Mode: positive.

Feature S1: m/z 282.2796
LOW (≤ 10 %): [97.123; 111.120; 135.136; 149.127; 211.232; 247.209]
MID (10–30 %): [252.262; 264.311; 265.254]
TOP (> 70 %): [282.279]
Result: Best ion formula, uncertain: C18H36NO+. Observed at 1321 s.

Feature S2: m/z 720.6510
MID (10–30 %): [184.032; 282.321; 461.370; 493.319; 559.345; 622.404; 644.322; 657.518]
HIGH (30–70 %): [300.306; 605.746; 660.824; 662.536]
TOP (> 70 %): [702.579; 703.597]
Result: Best ion formula, uncertain: C45H86NO5+. A better scan would help confirm this. Much of the strong signal is not assigned to this ion. Observed at 1329 s.

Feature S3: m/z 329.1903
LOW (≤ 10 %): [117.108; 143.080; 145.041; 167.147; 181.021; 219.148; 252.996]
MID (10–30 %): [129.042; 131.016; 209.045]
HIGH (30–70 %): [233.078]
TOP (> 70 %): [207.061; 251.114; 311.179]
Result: The ion is C24H25O+. A better scan would help confirm this. Much of the strong signal is not assigned to this ion. Observed at 1331 s.

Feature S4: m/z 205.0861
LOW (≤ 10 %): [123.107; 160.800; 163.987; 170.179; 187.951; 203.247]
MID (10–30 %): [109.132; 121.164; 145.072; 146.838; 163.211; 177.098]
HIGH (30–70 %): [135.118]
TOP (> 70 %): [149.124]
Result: The ion is C12H13O3+. A better scan would help confirm this. Much of the strong signal is not assigned to this ion. Observed at 1334 s.

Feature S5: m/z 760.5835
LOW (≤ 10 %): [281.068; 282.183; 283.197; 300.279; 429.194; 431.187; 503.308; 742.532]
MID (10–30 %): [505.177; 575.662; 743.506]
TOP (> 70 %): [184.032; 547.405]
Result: Best ion formula, uncertain: C42H83NO8P+. A better scan would help confirm this. Observed at 1342 s.

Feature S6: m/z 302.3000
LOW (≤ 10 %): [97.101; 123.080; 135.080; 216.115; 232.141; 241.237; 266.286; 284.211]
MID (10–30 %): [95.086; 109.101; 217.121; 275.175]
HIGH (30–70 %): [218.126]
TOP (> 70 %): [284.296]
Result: Fragments with one fitting formula: 97.101 C7H13+, 95.086 C7H11+. Observed at 1357 s.

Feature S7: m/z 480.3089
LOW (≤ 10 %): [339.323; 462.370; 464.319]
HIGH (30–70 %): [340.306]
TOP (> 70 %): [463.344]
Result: Best ion formula, uncertain: C23H47NO7P+. A better scan would help confirm this. Much of the strong signal is not assigned to this ion. Observed at 1361 s.

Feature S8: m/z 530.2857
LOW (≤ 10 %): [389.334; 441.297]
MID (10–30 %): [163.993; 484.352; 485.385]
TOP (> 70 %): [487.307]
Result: The ion is C24H46NNaO8P+. A better scan would help confirm this. Observed at 1363 s.

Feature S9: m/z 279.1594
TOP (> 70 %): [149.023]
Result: Likely formula C16H22O4 ([M+H]+, ion C16H23O4+). Estimated probability 0.99. Observed at 1366 s.
Annotated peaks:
- 149.023 C8H5O3+
Ranked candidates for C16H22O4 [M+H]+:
- Dibutyl phthalate, CCCCOC(=O)c1ccccc1C(=O)OCCCC: 0.30
- Diisobutyl phthalate, CC(C)COC(=O)c1ccccc1C(=O)OCC(C)C: 0.07
- MEHP, CCCCC(CC)COC(=O)c1ccccc1C(=O)O: 0.05
- other: 0.58

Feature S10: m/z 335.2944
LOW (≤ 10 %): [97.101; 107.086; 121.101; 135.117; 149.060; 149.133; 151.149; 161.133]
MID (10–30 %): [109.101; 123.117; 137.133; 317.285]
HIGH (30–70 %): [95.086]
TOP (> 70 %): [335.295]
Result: Likely formula C22H38O2 ([M+H]+, ion C22H39O2+). Estimated probability 0.85. Observed at 1385 s.
Annotated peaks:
- 335.295 C22H39O2+ precursor
- 317.285 C22H37O+ loss of H2O
- 161.133 C12H17+
- 151.149 C11H19+
- 149.133 C11H17+
- 137.133 C10H17+
- 135.117 C10H15+
- 123.117 C9H15+
- 121.101 C9H13+
- 109.101 C8H13+
- 107.086 C8H11+
- 97.101 C7H13+
- 95.086 C7H11+

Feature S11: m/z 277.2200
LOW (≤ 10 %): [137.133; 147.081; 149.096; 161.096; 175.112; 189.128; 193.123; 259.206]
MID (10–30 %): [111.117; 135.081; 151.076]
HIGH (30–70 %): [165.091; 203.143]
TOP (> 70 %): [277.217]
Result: Not annotated. Observed at 1391 s.

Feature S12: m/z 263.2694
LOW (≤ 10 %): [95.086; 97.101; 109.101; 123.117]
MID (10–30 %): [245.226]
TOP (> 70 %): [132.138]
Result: Best ion formula, uncertain: C14H35N2O2+. The call may need more than this one scan. Estimated probability 0.61. Observed at 1425 s.
Annotated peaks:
- 132.138 C7H18NO+
- 123.117 C9H15+
- 109.101 C8H13+
- 97.101 C7H13+
- 95.086 C7H11+

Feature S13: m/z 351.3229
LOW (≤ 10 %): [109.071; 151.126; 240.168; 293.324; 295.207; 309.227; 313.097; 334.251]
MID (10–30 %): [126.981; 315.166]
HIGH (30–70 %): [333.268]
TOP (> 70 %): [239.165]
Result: Best ion formula, uncertain: C19H39N6+. A better scan would help confirm this. Much of the strong signal is not assigned to this ion. Observed at 1446 s.

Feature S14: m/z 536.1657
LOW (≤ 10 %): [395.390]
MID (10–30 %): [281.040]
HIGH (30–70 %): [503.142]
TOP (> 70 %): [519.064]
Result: Likely siloxane background ion. A better scan would help confirm this. Estimated probability 0.93. Observed at 1452 s.

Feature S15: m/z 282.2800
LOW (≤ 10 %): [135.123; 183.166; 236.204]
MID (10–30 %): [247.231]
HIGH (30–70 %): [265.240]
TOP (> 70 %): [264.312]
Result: Best ion formula, uncertain: C18H36NO+. A better scan would help confirm this. Observed at 1455 s.

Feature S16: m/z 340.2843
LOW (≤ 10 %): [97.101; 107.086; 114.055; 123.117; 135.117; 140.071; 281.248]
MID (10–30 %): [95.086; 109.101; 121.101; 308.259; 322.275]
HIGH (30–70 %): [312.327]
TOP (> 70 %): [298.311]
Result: Likely formula C20H37NO3 ([M+H]+, ion C20H38NO3+). Much of the strong signal is not assigned to this ion. Observed at 1457 s.

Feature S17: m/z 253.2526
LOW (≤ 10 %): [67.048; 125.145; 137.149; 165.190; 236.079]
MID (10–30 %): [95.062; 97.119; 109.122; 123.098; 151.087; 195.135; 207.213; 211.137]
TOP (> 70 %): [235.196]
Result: The ion is C17H33O+. A better scan would help confirm this. Much of the strong signal is not assigned to this ion. Observed at 1461 s.

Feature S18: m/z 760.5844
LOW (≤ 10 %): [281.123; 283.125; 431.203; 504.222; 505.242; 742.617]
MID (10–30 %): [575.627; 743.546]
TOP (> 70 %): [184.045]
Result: Best ion formula, uncertain: C42H83NO8P+. Observed at 1466 s.

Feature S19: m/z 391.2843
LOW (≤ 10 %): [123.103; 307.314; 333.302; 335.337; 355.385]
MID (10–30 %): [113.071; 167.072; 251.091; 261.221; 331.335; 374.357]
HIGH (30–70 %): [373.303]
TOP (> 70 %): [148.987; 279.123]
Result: The ion is C24H39O4+. A better scan would help confirm this. Much of the strong signal is not assigned to this ion. Observed at 1480 s.

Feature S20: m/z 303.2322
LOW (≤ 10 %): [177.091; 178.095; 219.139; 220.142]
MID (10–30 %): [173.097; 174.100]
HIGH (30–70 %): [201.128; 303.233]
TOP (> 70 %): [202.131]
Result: Best ion formula, uncertain: C20H31O2+. Observed at 1490 s.

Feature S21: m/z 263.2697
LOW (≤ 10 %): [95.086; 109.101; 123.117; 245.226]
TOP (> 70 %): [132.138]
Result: Best ion formula, uncertain: C14H35N2O2+. Estimated probability 0.74. Observed at 1494 s.
Annotated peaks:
- 132.138 C7H18NO+
- 123.117 C9H15+
- 109.101 C8H13+
- 95.086 C7H11+

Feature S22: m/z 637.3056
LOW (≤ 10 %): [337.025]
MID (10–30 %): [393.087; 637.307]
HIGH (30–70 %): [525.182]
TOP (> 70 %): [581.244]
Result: Losses from the precursor: C4H8 to 581.244. Formula candidates: C27H50NaO15+ (100% of fragment height). Observed at 1497 s.

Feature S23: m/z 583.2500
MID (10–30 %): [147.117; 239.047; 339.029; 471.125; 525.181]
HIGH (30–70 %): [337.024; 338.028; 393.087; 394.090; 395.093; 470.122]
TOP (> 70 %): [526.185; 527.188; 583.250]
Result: Losses from the precursor: C4H8 to 527.188. Fragments with one fitting formula: 147.117 C11H15+. Observed at 1516 s.

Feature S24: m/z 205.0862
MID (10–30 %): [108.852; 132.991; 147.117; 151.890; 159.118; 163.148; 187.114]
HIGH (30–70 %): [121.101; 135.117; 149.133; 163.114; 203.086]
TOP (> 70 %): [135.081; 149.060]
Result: Best ion formula, uncertain: C12H13O3+. Observed at 1518 s.

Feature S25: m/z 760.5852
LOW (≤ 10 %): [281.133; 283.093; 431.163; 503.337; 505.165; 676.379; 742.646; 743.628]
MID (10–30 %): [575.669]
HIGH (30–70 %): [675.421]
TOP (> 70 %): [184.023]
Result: The ion is C42H83NO8P+. Observed at 1532 s.

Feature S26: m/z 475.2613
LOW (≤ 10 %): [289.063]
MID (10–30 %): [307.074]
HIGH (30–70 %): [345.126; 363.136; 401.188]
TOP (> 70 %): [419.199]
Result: Losses from the precursor: C4H8 to 419.199. Formula candidates: C27H40O5P+ (100% of fragment height); C26H39N2O4S+ (98% of fragment height). If right, neutral C27H39O5P, [M+H]+. Assuming C27H40O5P+: assigned ions: 419.199 C23H32O5P+, 401.188 C23H30O4P+, 363.136 C19H24O5P+, 345.126 C19H22O4P+, 307.074 C15H16O5P+, 289.063 C15H14O4P+. Observed at 1532 s.

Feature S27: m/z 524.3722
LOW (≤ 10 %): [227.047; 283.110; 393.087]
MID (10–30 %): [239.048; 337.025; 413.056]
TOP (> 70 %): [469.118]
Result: The ion is C26H55NO7P+. Much of the strong signal is not assigned to this ion. Observed at 1536 s.

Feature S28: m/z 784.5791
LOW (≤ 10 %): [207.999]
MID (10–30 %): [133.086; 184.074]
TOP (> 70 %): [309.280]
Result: Likely formula C40H78O13 ([M+NH4]+, ion C40H82NO13+). Estimated probability 0.83. Observed at 1537 s.
Annotated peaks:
- 309.280 C20H37O2+
- 184.074 C9H12O4+•
- 133.086 C6H13O3+
Ranked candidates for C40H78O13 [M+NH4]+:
- CCCCCCCCC=CCCCCCCCC(=O)OCCOCCOCCOCCOCCOCCOCCOCCOCCOCCOCCO (in silico): 0.18
- other: 0.82

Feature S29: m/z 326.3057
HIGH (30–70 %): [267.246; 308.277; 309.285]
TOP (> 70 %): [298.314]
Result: Best ion formula, uncertain: C20H40NO2+. Much of the strong signal is not assigned to this ion. Observed at 1542 s.

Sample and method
Species: Homo sapiens
Instrument: LTQ Orbitrap Velos
Study design: Lipidomics of primary human airway epithelial cells infected with recombinant icMERS-CoV or mock-treated, sampled over a 0 to 48 h time course. The design compares infected with time-matched mock cells to define the host lipid response.
Sample metadata: method: lipidomics, positive mode, LC-MS/MS, LTQ Orbitrap Velos; material: primary human airway epithelial cells; extract: MPLEx chloroform/methanol, lipid phase; time: 0 h; treatment: mock infection
Dataset: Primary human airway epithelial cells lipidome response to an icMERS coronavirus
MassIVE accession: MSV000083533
